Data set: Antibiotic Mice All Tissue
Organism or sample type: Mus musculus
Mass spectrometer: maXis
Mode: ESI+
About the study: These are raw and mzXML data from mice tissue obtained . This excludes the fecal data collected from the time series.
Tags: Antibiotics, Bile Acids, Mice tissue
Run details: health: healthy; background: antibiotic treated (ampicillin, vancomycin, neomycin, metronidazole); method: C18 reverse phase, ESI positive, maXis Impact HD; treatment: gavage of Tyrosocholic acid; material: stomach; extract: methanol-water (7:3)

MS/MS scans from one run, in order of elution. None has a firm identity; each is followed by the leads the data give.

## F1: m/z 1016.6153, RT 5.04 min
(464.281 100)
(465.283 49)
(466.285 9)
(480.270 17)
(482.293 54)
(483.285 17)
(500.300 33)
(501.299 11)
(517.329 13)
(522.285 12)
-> Tentative composition C52H94N3O12S2+. This ion alone may not settle the call. (p = 0.86)

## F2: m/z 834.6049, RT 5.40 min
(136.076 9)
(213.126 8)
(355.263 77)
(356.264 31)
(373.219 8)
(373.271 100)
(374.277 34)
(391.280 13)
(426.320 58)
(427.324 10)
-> Tentative composition C48H84NO10+. (p = 0.88).
Annotated peaks: 213.126 C15H17O+; 355.263 C24H35O2+; 373.219 C19H33O7+; 373.271 C24H37O3+; 391.280 C24H39O4+; 426.320 C24H44NO5+

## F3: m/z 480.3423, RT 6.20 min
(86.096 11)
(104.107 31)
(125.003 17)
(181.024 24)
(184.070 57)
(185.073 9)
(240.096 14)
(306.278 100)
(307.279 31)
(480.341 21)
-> Ion formula C24H51NO6P+; adduct and structure open.
